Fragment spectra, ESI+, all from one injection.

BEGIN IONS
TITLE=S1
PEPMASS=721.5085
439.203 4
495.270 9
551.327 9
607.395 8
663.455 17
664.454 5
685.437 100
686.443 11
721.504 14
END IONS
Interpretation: Best ion formula, uncertain: C44H70N2O4P+. Another ion of the same compound would help confirm this. Some main peaks are unassigned, so the spectrum may be mixed. RT 10.3 min.

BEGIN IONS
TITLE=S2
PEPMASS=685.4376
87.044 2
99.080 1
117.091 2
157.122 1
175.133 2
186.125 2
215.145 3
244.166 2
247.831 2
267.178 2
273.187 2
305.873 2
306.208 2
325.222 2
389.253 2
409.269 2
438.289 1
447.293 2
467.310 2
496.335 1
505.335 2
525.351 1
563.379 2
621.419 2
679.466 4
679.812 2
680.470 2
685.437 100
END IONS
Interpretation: Best ion formula, uncertain: C42H63NaO4P+. Another ion of the same compound would help confirm this. RT 10.3 min.

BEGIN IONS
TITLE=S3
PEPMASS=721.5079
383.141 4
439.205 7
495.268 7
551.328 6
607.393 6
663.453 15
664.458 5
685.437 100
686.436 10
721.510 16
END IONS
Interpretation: Best ion formula, uncertain: C44H70N2O4P+. Another ion of the same compound would help confirm this. Some main peaks are unassigned, so the spectrum may be mixed. RT 10.3 min.

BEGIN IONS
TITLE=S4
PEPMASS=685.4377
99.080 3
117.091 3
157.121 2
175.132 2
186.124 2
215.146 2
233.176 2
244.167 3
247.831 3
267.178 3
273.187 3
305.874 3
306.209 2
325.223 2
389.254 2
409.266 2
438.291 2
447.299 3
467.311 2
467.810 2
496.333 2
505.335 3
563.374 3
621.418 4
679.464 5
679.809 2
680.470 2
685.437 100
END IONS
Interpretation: Best ion formula, uncertain: C42H63NaO4P+. Another ion of the same compound would help confirm this. RT 10.3 min.

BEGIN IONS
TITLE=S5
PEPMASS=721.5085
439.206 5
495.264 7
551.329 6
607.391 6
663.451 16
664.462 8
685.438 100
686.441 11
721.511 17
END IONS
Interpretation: Best ion formula, uncertain: C44H70N2O4P+. Another ion of the same compound would help confirm this. Some main peaks are unassigned, so the spectrum may be mixed. RT 10.3 min.

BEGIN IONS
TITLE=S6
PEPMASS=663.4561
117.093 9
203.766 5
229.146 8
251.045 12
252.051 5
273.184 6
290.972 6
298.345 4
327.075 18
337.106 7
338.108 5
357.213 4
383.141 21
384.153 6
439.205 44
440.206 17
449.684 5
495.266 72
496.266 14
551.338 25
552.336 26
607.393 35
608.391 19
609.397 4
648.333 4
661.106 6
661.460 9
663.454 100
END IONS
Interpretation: C42H64O4P+; most likely C42H63O4P as [M+H]+. No structure assigned. A better scan would help confirm this. RT 10.3 min.
Ranked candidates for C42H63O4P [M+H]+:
Tris(2,4-di-tert-butylphenyl)phosphate, CC(C)(C)c1ccc(OP(=O)(Oc2ccc(C(C)(C)C)cc2C(C)(C)C)Oc2ccc(C(C)(C)C)cc2C(C)(C)C)c(C(C)(C)C)c1 (18%)
tris(2,6-ditert-butylphenyl) phosphate, CC(C)(C)c1cccc(C(C)(C)C)c1OP(=O)(Oc1c(C(C)(C)C)cccc1C(C)(C)C)Oc1c(C(C)(C)C)cccc1C(C)(C)C (4%)
not listed (78%)
Peak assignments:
663.454 = C42H64O4P+ (precursor)
607.393 = C38H56O4P+ (loss of C4H8)
552.336 = C34H49O4P+•
495.266 = C30H40O4P+
439.205 = C26H32O4P+
383.141 = C22H24O4P+

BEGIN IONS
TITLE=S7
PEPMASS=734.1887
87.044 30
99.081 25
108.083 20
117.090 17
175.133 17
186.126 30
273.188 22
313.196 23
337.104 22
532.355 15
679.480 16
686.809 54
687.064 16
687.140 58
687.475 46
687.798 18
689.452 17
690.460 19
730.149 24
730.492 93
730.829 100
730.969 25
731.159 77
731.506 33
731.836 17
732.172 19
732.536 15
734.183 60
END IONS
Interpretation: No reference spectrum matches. Formula: undetermined. Low-mass fragments fit 99.081 C6H11O+, 87.044 C4H7O2+. RT 10.3 min.

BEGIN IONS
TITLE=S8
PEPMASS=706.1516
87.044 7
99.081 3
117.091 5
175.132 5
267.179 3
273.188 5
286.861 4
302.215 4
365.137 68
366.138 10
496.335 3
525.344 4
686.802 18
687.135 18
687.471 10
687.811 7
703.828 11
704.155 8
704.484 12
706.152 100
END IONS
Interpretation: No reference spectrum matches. Formula: undetermined. Low-mass fragments fit 117.091 C6H13O2+, 87.044 C4H7O2+. RT 10.4 min.

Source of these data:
Source: Homo sapiens
Mass spectrometer: maXis
Study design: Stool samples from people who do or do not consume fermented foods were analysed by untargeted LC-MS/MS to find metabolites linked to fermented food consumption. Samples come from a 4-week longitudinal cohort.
Sample: material: feces
Data set: Danone fermentation study
